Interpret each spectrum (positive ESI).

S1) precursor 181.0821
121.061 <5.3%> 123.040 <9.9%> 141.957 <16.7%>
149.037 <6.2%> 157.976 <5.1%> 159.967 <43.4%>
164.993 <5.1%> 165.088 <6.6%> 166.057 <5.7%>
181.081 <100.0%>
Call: Ion formula probably C8H14NaO3+. This ion alone may not settle the call. RT = 1.1 min

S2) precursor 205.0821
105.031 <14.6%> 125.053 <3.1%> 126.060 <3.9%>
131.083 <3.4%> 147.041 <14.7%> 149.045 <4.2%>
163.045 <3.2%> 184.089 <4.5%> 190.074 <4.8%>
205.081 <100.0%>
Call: Ion formula probably C10H14NaO3+. A better scan would help confirm this. RT = 2.0 min

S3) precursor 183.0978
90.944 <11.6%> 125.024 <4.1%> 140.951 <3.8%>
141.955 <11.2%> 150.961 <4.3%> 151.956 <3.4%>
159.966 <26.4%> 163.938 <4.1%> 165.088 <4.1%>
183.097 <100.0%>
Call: Likely inorganic or metal-containing ion. A better scan would help confirm this. Confidence 0.78. RT = 1.4 min

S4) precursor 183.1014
93.066 <9.0%> 95.082 <6.0%> 97.059 <7.9%>
99.042 <9.7%>[C5H7O2+ loss of C5H8O] 125.056 <39.2%> 137.095 <15.9%>[C9H13O+ loss of CH2O2]
141.087 <7.9%> 155.107 <13.8%>[C9H15O2+ loss of CO] 165.089 <60.0%>[C10H13O2+ loss of H2O]
183.099 <100.0%>[precursor]
Call: Ion C10H15O3+, likely [M+H]+ of C10H14O3; structure open. A better scan would help confirm this. Confidence 0.84. RT = 2.1 min

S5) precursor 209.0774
76.033 <6.2%> 105.030 <23.9%>[C5H6NaO+] 141.090 <5.8%>[C8H13O2+ loss of CHNaO2]
147.038 <5.0%> 149.059 <45.1%>[C9H9O2+ loss of H5NaO2] 167.987 <5.2%>
171.023 <5.6%> 172.054 <5.6%> 187.013 <8.5%>
209.079 <100.0%>[precursor]
Call: Ion formula probably C9H14NaO4+. A better scan would help confirm this. Confidence 0.76. RT = 1.1 min

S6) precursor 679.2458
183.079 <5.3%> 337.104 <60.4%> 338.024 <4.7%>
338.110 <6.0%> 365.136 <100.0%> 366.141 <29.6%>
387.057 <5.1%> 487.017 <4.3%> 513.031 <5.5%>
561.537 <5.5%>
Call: No formula scored well. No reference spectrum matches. RT = 1.9 min

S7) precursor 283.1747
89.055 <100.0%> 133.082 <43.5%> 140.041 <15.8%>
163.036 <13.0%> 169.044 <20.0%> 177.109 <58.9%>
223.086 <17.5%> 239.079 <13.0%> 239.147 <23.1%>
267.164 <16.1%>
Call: Ion formula probably C12H27O7+. RT = 2.2 min

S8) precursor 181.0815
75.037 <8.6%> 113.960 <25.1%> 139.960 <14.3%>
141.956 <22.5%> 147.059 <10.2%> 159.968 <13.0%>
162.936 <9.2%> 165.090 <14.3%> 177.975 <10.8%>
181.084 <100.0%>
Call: Likely inorganic or metal-containing ion. A better scan would help confirm this. Confidence 0.66. RT = 1.7 min

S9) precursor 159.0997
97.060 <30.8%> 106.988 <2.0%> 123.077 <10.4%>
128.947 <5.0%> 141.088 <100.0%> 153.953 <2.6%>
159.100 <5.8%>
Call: Composition C8H15O3+; not identified further. A better scan would help confirm this. RT = 1.8 min

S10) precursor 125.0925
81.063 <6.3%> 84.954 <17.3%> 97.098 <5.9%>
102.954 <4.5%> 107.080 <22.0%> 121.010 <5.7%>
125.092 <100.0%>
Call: Ion formula probably C6H14NaO+. A better scan would help confirm this. RT = 1.5 min

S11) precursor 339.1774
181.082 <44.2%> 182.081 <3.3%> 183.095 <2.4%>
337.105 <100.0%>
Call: Ion formula probably C16H28NaO6+. Some main peaks are unassigned, so the spectrum may be mixed. RT = 1.8 min

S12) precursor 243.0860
133.023 <10.0%> 155.067 <50.6%> 173.079 <27.1%>[C8H13O4+ loss of C3H2O2]
180.038 <11.5%> 181.047 <100.0%>[C9H9O4+ loss of C2H6O2] 182.055 <13.4%>
193.048 <28.8%>[C10H9O4+ loss of CH6O2] 207.054 <12.3%> 225.077 <13.0%>[C11H13O5+ loss of H2O]
243.086 <26.0%>[precursor]
Call: Ion formula probably C11H15O6+. Confidence 0.57. RT = 1.9 min.
Chance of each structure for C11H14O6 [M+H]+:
- 0.14 2,3-dihydroxy-1-(4-hydroxy-3,5-dimethoxyphenyl)propan-1-one, COc1cc(C(=O)C(O)CO)cc(OC)c1O
- 0.07 Elenolic acid, COC(=O)C1=COC(C)C(C=O)C1CC(=O)O
- 0.06 syringylglycerol, COc1cc(C(=O)OCCO)cc(OC)c1O
- 0.73 other

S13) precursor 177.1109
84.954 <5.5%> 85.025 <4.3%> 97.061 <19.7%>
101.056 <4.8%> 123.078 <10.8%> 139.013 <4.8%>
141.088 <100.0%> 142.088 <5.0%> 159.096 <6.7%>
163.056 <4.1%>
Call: Composition C8H17O4+; not identified further. A better scan would help confirm this. RT = 1.1 min

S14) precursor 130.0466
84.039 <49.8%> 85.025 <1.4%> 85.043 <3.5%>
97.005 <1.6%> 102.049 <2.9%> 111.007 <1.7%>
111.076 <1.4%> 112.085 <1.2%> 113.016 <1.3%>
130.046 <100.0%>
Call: Composition C3H9NNaO3+; not identified further. A better scan would help confirm this. RT = 0.3 min

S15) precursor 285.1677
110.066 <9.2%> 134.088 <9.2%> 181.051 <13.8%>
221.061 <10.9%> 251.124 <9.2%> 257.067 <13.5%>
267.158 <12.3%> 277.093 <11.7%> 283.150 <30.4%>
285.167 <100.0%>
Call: Ion formula probably C15H25O5+. RT = 2.2 min

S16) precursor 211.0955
113.968 <7.4%> 125.986 <8.7%> 139.100 <7.7%>
144.049 <7.7%> 149.029 <7.4%> 149.059 <100.0%>[C9H9O2+ loss of C2H6O2]
150.062 <15.9%> 167.069 <14.0%>[C9H11O3+ loss of C2H4O] 174.056 <9.3%>
195.067 <8.7%>
Call: Ion formula probably C11H15O4+. Confidence 0.72. RT = 0.8 min

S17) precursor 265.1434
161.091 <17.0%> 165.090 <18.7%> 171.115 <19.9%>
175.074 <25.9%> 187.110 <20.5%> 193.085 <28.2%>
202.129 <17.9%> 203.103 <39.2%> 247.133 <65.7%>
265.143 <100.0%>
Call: Ion C15H21O4+, likely [M+H]+ of C15H20O4; structure open. RT = 2.2 min

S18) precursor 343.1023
105.029 <24.7%> 163.075 <100.0%>[C10H11O2+] 164.075 <17.6%>
181.050 <70.5%>[C9H9O4+] 182.050 <10.1%> 193.050 <12.3%>[C10H9O4+]
251.103 <10.3%> 270.094 <10.1%> 325.087 <9.8%>
341.152 <11.1%>
Call: Ion C15H19O9+, likely [M+H-H2O]+ of C15H20O10; structure open. A better scan would help confirm this. Confidence 0.86. RT = 2.2 min.
Chance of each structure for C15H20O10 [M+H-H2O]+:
- 0.42 COc1cc(C(=O)OCC2OC(O)C(O)C(O)C2O)cc(OC)c1O
- 0.08 Benzoic acid + 1O, 2MeO, O-Hex, COc1cc(C(=O)OC2OC(CO)C(O)C(O)C2O)cc(OC)c1O
- 0.04 COc1cc(C(=O)OC2C(O)OC(CO)C(O)C2O)cc(OC)c1O
- 0.03 COc1cc(C(=O)OCC(O)C(O)C(O)C(O)C=O)cc(OC)c1O (in silico)
- 0.43 other

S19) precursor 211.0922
87.974 <8.5%> 105.030 <32.6%>[C5H6NaO+] 134.001 <10.1%>
137.092 <9.8%>[C7H14NaO+ loss of C2H2O3] 149.057 <100.0%> 151.064 <7.8%>
157.975 <11.1%> 158.023 <9.8%> 183.039 <8.5%>
211.094 <51.1%>[precursor]
Call: Ion formula probably C9H16NaO4+. A better scan would help confirm this. Confidence 0.78. RT = 0.8 min

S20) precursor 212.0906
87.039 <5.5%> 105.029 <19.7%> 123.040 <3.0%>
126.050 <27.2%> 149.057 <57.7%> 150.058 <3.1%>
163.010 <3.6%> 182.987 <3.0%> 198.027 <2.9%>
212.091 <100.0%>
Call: Ion formula probably C10H14NO4+. RT = 0.5 min

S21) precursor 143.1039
83.045 <2.4%> 83.079 <6.9%> 84.954 <2.0%>
85.059 <16.6%> 97.096 <12.6%> 98.101 <2.1%>
107.082 <24.9%> 108.084 <2.1%> 125.093 <62.0%>[C6H14NaO+ loss of H2O]
143.104 <100.0%>[precursor]
Call: Ion formula probably C6H16NaO2+. This ion alone may not settle the call. Confidence 0.85. RT = 1.5 min

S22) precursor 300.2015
89.056 <53.9%> 123.041 <12.4%> 133.084 <42.5%>[C6H13O3+]
137.057 <68.6%>[C8H9O2+] 147.051 <12.4%> 177.107 <11.4%>
272.087 <15.7%> 283.175 <100.0%>[C12H27O7+ loss of NH3] 284.183 <19.6%>
298.142 <24.2%>
Call: Ion formula probably C12H30NO7+. This ion alone may not settle the call. Confidence 0.65. RT = 2.2 min

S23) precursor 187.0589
99.072 <7.8%> 109.025 <7.6%> 109.068 <8.5%>
111.078 <7.1%> 145.039 <7.6%> 155.033 <100.0%>[C7H7O4+ loss of CH4O]
159.048 <8.8%> 169.084 <12.7%> 174.038 <8.8%>
187.056 <40.0%>
Call: Ion C8H11O5+, likely [M+H]+ of C8H10O5; structure open. A better scan would help confirm this. Confidence 0.88. RT = 2.2 min.
Chance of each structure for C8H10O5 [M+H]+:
- 0.07 5,6-dimethoxybenzene-1,2,4-triol, COc1c(O)cc(O)c(O)c1OC
- 0.06 3,6-dimethoxybenzene-1,2,4-triol, COc1cc(O)c(OC)c(O)c1O (in silico)
- 0.03 2,4-dimethoxybenzene-1,3,5-triol, COc1c(O)cc(O)c(OC)c1O
- 0.03 4R-Talactone B, COC(=O)CC1=C(O)C(=O)OC1C
- 0.81 other

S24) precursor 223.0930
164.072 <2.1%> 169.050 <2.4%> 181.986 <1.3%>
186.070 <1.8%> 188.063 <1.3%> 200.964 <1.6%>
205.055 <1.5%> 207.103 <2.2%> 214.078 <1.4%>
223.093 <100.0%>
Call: Ion formula probably C10H16NaO4+. A better scan would help confirm this. RT = 2.1 min

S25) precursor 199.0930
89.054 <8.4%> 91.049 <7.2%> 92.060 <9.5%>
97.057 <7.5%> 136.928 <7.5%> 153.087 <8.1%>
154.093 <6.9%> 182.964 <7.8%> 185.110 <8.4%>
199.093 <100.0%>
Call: Ion formula probably C8H16NaO4+. This ion alone may not settle the call. RT = 1.1 min

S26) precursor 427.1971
203.110 <11.3%> 217.125 <10.0%> 223.090 <14.5%>
225.076 <52.5%>[C11H13O5+] 225.106 <10.6%> 227.126 <9.1%>[C12H19O4+]
235.128 <9.8%> 247.130 <18.7%>[C15H19O3+] 265.144 <100.0%>[C15H21O4+]
266.151 <16.7%>
Call: Ion C21H31O9+, likely [M+H]+ of C21H30O9; structure open. A better scan would help confirm this. Confidence 0.75. RT = 2.2 min

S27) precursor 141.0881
81.063 <6.3%> 90.941 <9.4%> 95.080 <5.3%>
97.060 <100.0%>[C4H10NaO+ loss of C2H4O] 113.056 <9.1%>[C4H10NaO2+ loss of C2H4] 115.002 <8.4%>
123.077 <10.9%>[C6H12NaO+ loss of H2O] 126.995 <6.9%> 131.969 <5.8%>
141.086 <26.9%>
Call: Ion formula probably C6H14NaO2+. A better scan would help confirm this. Confidence 0.75. RT = 1.1 min.
Chance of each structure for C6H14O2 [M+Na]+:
- 0.15 2-Butoxyethanol, CCCCOCCO
- 0.85 other

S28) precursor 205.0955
105.030 <10.7%> 130.064 <6.9%>[C9H8N+ loss of C2H5NO2] 143.070 <8.1%>
147.064 <8.8%> 155.051 <13.5%> 156.100 <7.5%>
185.063 <7.8%> 187.958 <10.0%> 188.069 <100.0%>[C11H10NO2+ loss of NH3]
189.074 <16.3%>
Call: [M+H]+ of C11H12N2O2; best candidate, uncertain: 2-(1H-indol-3-ylmethylamino)acetic acid, O=C(O)CNCc1c[nH]c2ccccc12. Confidence 0.52. RT = 1.3 min.
Chance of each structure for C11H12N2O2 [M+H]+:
- 0.52 2-(1H-indol-3-ylmethylamino)acetic acid, O=C(O)CNCc1c[nH]c2ccccc12
- 0.48 other

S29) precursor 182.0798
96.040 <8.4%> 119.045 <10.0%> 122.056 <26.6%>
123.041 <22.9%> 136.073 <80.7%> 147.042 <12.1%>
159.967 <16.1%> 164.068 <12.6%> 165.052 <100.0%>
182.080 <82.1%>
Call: Composition C9H12NO3+; not identified further. A better scan would help confirm this. RT = 0.4 min

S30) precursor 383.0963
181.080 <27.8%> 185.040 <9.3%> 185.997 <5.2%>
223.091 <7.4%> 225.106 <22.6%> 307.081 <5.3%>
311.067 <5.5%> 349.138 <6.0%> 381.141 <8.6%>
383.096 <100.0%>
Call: Ion formula probably C15H20NaO10+. A better scan would help confirm this. RT = 1.8 min

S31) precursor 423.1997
123.039 <4.4%> 139.038 <4.9%>[C7H7O3+] 140.037 <2.2%>
223.093 <100.0%>[C10H16NaO4+] 224.097 <8.9%> 225.110 <16.6%>
291.087 <17.7%>
Call: Ion formula probably C20H32NaO8+. Class: Macrolides and analogues. Confidence 0.86. RT = 2.1 min

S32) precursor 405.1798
199.063 <23.2%> 217.073 <30.2%> 227.055 <13.4%>
245.070 <100.0%>[C16H9N2O+] 257.057 <7.4%> 263.077 <94.3%>
303.086 <9.1%> 341.166 <7.0%>[C23H21N2O+ loss of CH2O2 + H2O] 359.174 <43.4%>[C23H23N2O2+ loss of CH2O2]
405.182 <13.7%>[precursor]
Call: Ion formula probably C24H25N2O4+. A better scan would help confirm this. Confidence 0.75. RT = 1.5 min

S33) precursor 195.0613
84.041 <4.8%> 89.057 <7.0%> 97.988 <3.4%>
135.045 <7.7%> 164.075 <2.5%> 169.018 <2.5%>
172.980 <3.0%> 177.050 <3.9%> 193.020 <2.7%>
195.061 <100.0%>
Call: Ion formula probably C8H12NaO4+. A better scan would help confirm this. RT = 1.9 min

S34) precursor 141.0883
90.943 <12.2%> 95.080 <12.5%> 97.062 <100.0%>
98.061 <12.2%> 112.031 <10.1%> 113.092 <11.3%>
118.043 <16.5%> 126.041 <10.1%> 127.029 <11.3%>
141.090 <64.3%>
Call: Neutral losses: CO to 113.092. No formula scored well. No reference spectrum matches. RT = 1.7 min

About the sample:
Organism or sample type: Homo sapiens
Instrument: maXis
Material: skin
Clinical group: healthy
Title: DrugMetabolism
